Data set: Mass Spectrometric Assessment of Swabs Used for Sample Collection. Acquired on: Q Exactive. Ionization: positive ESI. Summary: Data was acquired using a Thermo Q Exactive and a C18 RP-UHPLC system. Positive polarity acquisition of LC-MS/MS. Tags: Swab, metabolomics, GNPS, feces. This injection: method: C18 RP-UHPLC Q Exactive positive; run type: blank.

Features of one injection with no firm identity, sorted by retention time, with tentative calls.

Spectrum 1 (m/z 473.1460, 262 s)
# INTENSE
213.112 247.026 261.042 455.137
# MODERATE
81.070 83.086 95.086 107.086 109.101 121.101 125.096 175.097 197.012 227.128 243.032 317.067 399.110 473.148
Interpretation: Formula candidates: C25H21N4O6+, score 0.15; C20H26N4NaO6S+, score 0.09. Neutral losses: H2O to 455.137. Low-mass fragments fit 121.101 C9H13+, 109.101 C8H13+, 107.086 C8H11+, 95.086 C7H11+, 83.086 C6H11+, 81.070 C6H9+.

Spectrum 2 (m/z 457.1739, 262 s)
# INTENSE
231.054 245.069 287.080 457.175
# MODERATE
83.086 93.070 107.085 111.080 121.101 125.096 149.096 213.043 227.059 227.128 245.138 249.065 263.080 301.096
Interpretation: Formula candidates: C18H35O9P2+, score 0.10. Low-mass fragments fit 149.096 C10H13O+, 121.101 C9H13+, 111.080 C7H11O+, 107.085 C8H11+, 93.070 C7H9+, 83.086 C6H11+.

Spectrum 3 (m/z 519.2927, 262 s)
# INTENSE
519.295 [C27H44NaO8+ precursor]
# MODERATE
71.050 [C4H7O+] 81.070 [C6H9+] 93.070 [C7H9+] 95.049 [C6H7O+] 95.086 [C7H11+] 107.085 [C8H11+] 109.065 [C7H9O+] 119.086 [C9H11+] 121.101 [C9H13+] 123.081 125.096 127.111 [C8H15O+] 133.101 [C10H13+] 135.081 [C9H11O+] 155.107 [C9H15O2+] 163.112 [C11H15O+] 348.216
Interpretation: C27H44NaO8+; most likely C27H44O8 as [M+Na]+. No structure assigned. Estimated probability 0.76.
Ranked candidates for C27H44O8 [M+Na]+: muristerone a, CC(C)CCC(O)C(C)(O)C1CCC2(O)C3=CC(=O)C4(O)CC(O)C(O)CC4(C)C3C(O)CC12C 0.07 | CC(C)(O)CCC(O)C(C)(O)C1CCC2(O)C3=CC(=O)C4(O)CC(O)C(O)CC4(C)C3CCC12C 0.06 | Turkesterone, CC(C)(O)CCC(O)C(C)(O)C1CCC2(O)C3=CC(=O)C4CC(O)C(O)CC4(C)C3C(O)CC12C 0.06 | not listed 0.81

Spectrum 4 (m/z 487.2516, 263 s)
# INTENSE
55.055 [C4H7+] 81.070 [C6H9+] 83.086 [C6H11+] 97.101 [C7H13+] 107.086 [C8H11+] 109.101 [C8H13+] 125.096 133.101 [C10H13+] 189.112 [C9H17O4+] 197.117 [C11H17O3+] 487.249 [C22H40NaO10+ precursor]
# MODERATE
67.055 [C5H7+] 95.049 [C6H7O+] 95.085 [C7H11+] 127.112 [C8H15O+] 135.080 [C9H11O+] 161.096 [C11H13O+] 227.128 [C12H19O4+]
Interpretation: Tentative composition C22H40NaO10+. Another ion of the same compound would help confirm this. Estimated probability 0.81.

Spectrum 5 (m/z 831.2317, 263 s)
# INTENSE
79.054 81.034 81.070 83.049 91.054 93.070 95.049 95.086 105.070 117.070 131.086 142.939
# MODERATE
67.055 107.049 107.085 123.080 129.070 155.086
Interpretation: Low-mass fragments fit 155.086 C12H11+, 131.086 C10H11+, 129.070 C10H9+, 117.070 C9H9+, 107.085 C8H11+, 105.070 C8H9+, 95.086 C7H11+, 95.049 C6H7O+, 93.070 C7H9+, 91.054 C7H7+, 83.049 C5H7O+, 81.070 C6H9+, 81.034 C5H5O+, 79.054 C6H7+, 67.055 C5H7+.

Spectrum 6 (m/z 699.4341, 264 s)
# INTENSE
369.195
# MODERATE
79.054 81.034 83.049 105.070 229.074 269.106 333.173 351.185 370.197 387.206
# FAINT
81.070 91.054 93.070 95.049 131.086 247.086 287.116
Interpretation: Low-mass fragments fit 105.070 C8H9+, 83.049 C5H7O+, 81.034 C5H5O+, 79.054 C6H7+.

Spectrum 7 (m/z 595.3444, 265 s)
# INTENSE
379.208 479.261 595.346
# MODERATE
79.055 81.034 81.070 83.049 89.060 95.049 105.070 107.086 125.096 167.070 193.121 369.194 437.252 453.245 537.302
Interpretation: Formula candidates: C30H52NaO10+, score 0.21. Low-mass fragments fit 107.086 C8H11+, 105.070 C8H9+, 95.049 C6H7O+, 89.060 C4H9O2+, 83.049 C5H7O+, 81.070 C6H9+, 81.034 C5H5O+, 79.055 C6H7+.

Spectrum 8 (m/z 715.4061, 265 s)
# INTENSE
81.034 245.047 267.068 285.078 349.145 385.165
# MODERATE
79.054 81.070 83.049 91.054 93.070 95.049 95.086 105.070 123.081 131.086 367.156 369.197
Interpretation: Low-mass fragments fit 131.086 C10H11+, 105.070 C8H9+, 95.086 C7H11+, 95.049 C6H7O+, 93.070 C7H9+, 91.054 C7H7+, 83.049 C5H7O+, 81.070 C6H9+, 81.034 C5H5O+, 79.054 C6H7+.

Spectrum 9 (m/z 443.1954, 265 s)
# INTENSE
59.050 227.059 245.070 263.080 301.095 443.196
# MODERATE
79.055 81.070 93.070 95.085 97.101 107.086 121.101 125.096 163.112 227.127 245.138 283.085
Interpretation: Formula candidates: C19H31N4O6S+, score 0.17. Low-mass fragments fit 163.112 C11H15O+, 121.101 C9H13+, 107.086 C8H11+, 97.101 C7H13+, 95.085 C7H11+, 93.070 C7H9+, 81.070 C6H9+, 79.055 C6H7+, 59.050 C3H7O+.

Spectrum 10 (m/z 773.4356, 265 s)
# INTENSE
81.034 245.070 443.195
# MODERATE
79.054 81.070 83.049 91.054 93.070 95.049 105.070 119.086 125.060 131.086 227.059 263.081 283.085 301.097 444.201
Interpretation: Low-mass fragments fit 131.086 C10H11+, 125.060 C7H9O2+, 119.086 C9H11+, 105.070 C8H9+, 95.049 C6H7O+, 93.070 C7H9+, 91.054 C7H7+, 83.049 C5H7O+, 81.070 C6H9+, 81.034 C5H5O+, 79.054 C6H7+.

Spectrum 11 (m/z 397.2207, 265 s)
# INTENSE
81.070 [C6H9+] 101.060 [C5H9O2+] 107.085 [C8H11+] 125.096 149.096 [C10H13O+] 191.107 [C12H15O2+] 209.117 [C12H17O3+] 397.221 [C21H33O7+ precursor]
# MODERATE
93.070 [C7H9+] 95.086 [C7H11+] 97.101 [C7H13+] 99.044 [C5H7O2+] 109.101 [C8H13+] 119.086 [C9H11+] 121.101 [C9H13+] 125.060 [C7H9O2+] 163.112 [C11H15O+] 189.111 [C9H17O4+]
Interpretation: Tentative composition C21H33O7+. Another ion of the same compound would help confirm this. Estimated probability 0.57.

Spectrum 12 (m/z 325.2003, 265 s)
# INTENSE
67.055 [C5H7+] 71.049 [C4H7O+] 81.070 [C6H9+] 93.070 [C7H9+] 95.086 [C7H11+] 97.065 [C6H9O+] 99.044 [C5H7O2+] 99.081 [C6H11O+] 107.086 [C8H11+] 109.065 [C7H9O+] 109.101 [C8H13+] 123.080 125.096 137.096 [C9H13O+] 155.107 [C9H15O2+] 176.083 [C11H12O2+•] 289.178 325.200 [C18H29O5+ precursor]
Interpretation: Tentative composition C18H29O5+. Estimated probability 0.62.

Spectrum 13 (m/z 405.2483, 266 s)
# INTENSE
81.070 [C6H9+] 93.070 [C7H9+] 95.049 [C6H7O+] 95.086 [C7H11+] 97.065 [C6H9O+] 99.044 [C5H7O2+] 105.070 [C8H9+] 107.086 [C8H11+] 109.065 [C7H9O+] 111.081 [C7H11O+] 123.081 125.096 135.080 [C9H11O+] 137.096 [C9H13O+] 149.096 [C10H13O+] 153.091 [C9H13O2+] 163.075 [C10H11O2+] 189.113 [C9H17O4+]
Interpretation: C20H37O8+; most likely C20H36O8 as [M+H]+. No structure assigned. Estimated probability 0.79.

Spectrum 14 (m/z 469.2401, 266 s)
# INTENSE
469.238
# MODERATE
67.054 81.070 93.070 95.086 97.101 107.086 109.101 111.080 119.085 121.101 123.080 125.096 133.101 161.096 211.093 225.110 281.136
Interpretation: Low-mass fragments fit 133.101 C10H13+, 121.101 C9H13+, 119.085 C9H11+, 109.101 C8H13+, 107.086 C8H11+, 97.101 C7H13+, 95.086 C7H11+, 93.070 C7H9+, 81.070 C6H9+, 67.054 C5H7+.

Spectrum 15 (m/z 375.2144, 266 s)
# INTENSE
375.215 [C20H32NaO5+ precursor]
# MODERATE
81.070 [C6H9+] 93.070 [C7H9+] 95.085 [C7H11+] 99.044 [C5H7O2+] 107.085 [C8H11+] 119.086 [C9H11+] 123.080 125.096 127.112 [C8H15O+] 133.101 [C10H13+] 135.080 [C9H11O+] 145.101 [C11H13+] 149.096 [C10H13O+] 161.096 [C11H13O+] 163.112 [C11H15O+] 205.123 [C13H17O2+] 317.172 [C17H26NaO4+ loss of C3H6O]
Interpretation: Tentative composition C20H32NaO5+. Estimated probability 0.72.

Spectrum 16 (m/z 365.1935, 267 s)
# INTENSE
365.194 [C18H30NaO6+ precursor]
# MODERATE
71.086 [C5H11+] 80.023 81.070 [C6H9+] 85.065 [C5H9O+] 93.070 [C7H9+] 95.049 [C6H7O+] 95.086 [C7H11+] 99.044 [C5H7O2+] 107.086 [C8H11+] 109.065 [C7H9O+] 123.042 [C5H8NaO2+] 123.080 193.122 [C12H17O2+] 194.117 195.101 [C11H15O3+] 208.133 223.094 [C10H16NaO4+]
Interpretation: Tentative composition C18H30NaO6+. Estimated probability 0.72.

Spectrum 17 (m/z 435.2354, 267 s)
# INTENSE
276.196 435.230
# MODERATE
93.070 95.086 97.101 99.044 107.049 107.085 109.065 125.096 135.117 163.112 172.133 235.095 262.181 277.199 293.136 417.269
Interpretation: Low-mass fragments fit 172.133 C9H18NO2+, 163.112 C11H15O+, 135.117 C10H15+, 109.065 C7H9O+, 107.085 C8H11+, 107.049 C7H7O+, 99.044 C5H7O2+, 97.101 C7H13+, 95.086 C7H11+, 93.070 C7H9+.

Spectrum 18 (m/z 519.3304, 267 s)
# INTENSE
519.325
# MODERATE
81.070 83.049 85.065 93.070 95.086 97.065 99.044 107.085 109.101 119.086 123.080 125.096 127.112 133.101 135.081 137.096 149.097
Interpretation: Low-mass fragments fit 149.097 C10H13O+, 137.096 C9H13O+, 135.081 C9H11O+, 133.101 C10H13+, 127.112 C8H15O+, 119.086 C9H11+, 109.101 C8H13+, 107.085 C8H11+, 99.044 C5H7O2+, 97.065 C6H9O+, 95.086 C7H11+, 93.070 C7H9+, 85.065 C5H9O+, 83.049 C5H7O+, 81.070 C6H9+.

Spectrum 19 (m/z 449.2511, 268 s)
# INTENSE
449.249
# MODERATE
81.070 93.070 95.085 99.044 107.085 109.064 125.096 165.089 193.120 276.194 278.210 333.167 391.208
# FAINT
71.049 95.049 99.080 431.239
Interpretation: Formula candidates: C23H38NaO7+, score 0.61. The first would be C23H38O7 as [M+Na]+. Under C23H38NaO7+: main product ions: 431.239 C23H36NaO6+, 391.208 C20H32NaO6+, 333.167 C17H26NaO5+, 193.120 C10H18NaO2+, 165.089 C8H14NaO2+, 109.064 C7H9O+, 107.085 C8H11+, 99.080 C6H11O+, 99.044 C5H7O2+, 95.085 C7H11+, 95.049 C6H7O+, 93.070 C7H9+, 81.070 C6H9+, 71.049 C4H7O+.

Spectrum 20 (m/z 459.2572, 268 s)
# INTENSE
81.070 [C6H9+] 83.086 [C6H11+] 93.070 [C7H9+] 95.085 [C7H11+] 97.101 [C7H13+] 99.044 [C5H7O2+] 107.086 [C8H11+] 109.065 [C7H9O+] 109.101 [C8H13+] 111.080 [C7H11O+] 119.085 [C9H11+] 121.101 [C9H13+] 125.096 133.101 [C10H13+] 151.112 [C10H15O+] 161.096 [C11H13O+] 163.112 [C11H15O+] 189.112 [C9H17O4+]
Interpretation: Tentative composition C23H39O9+. This scan alone may not settle the call. Estimated probability 0.77.

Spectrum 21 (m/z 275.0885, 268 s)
# INTENSE
275.089 [C13H16NaO5+ precursor]
# MODERATE
93.070 [C7H9+] 95.086 [C7H11+] 105.070 [C8H9+] 107.086 [C8H11+] 119.086 [C9H11+] 133.101 [C10H13+] 145.101 [C11H13+] 147.117 [C11H15+] 159.117 189.128 257.190
# FAINT
81.070 [C6H9+] 131.085 [C10H11+] 135.081 [C9H11O+] 147.081 [C10H11O+] 173.132 258.221
Interpretation: C13H16NaO5+; most likely C13H16O5 as [M+Na]+. No structure assigned. Estimated probability 0.85.

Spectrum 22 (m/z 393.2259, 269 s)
# INTENSE
393.225 [C20H34NaO6+ precursor]
# MODERATE
81.070 [C6H9+] 93.070 [C7H9+] 95.086 [C7H11+] 99.044 [C5H7O2+] 99.080 [C6H11O+] 107.085 [C8H11+] 109.065 [C7H9O+] 109.101 [C8H13+] 119.085 [C9H11+] 121.101 [C9H13+] 123.081 125.096 127.112 [C8H15O+] 133.101 [C10H13+] 149.096 [C10H13O+] 155.107 [C9H15O2+] 349.232
Interpretation: C20H34NaO6+; most likely C20H34O6 as [M+Na]+. No structure assigned. Estimated probability 0.75.

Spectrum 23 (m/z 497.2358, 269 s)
# INTENSE
117.070 [C9H9+] 125.096 175.112 [C12H15O+] 377.157 [C18H26NaO7+] 437.179 [C20H30NaO9+ loss of C3H8O] 497.233 [C23H38NaO10+ precursor]
# MODERATE
81.070 [C6H9+] 91.054 [C7H7+] 93.070 [C7H9+] 95.049 [C6H7O+] 95.085 [C7H11+] 99.044 [C5H7O2+] 107.085 [C8H11+] 109.065 [C7H9O+] 131.086 [C10H11+] 133.101 [C10H13+] 149.096 [C10H13O+] 157.101 [C12H13+]
Interpretation: Tentative composition C23H38NaO10+. Another ion of the same compound would help confirm this. Estimated probability 0.89.

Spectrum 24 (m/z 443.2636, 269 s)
# INTENSE
59.050 [C3H7O+] 97.101 [C7H13+] 107.085 [C8H11+] 125.096 163.112 [C11H15O+] 191.107 [C12H15O2+] 227.128 [C12H19O4+]
# MODERATE
55.055 [C4H7+] 79.054 [C6H7+] 81.070 [C6H9+] 83.049 [C5H7O+] 83.086 [C6H11+] 93.070 [C7H9+] 95.086 [C7H11+] 97.065 [C6H9O+] 111.044 [C6H7O2+] 121.101 [C9H13+] 181.122 [C11H17O2+]
Interpretation: Ion formula C23H39O8+; adduct and structure open. This scan alone may not settle the call. Estimated probability 0.93.

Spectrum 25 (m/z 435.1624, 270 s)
# INTENSE
435.163 [C20H28NaO9+ precursor]
# FAINT
81.070 [C6H9+] 93.070 [C7H9+] 95.086 [C7H11+] 97.065 [C6H9O+] 107.049 [C7H7O+] 107.086 [C8H11+] 125.096 135.117 [C10H15+] 145.101 [C11H13+] 158.118 163.111 [C11H15O+] 227.127 [C12H19O4+] 235.094 [C11H16NaO4+] 262.180 263.184 290.213 293.136 [C14H22NaO5+]
Interpretation: Tentative composition C20H28NaO9+. This scan alone may not settle the call. Estimated probability 0.72.
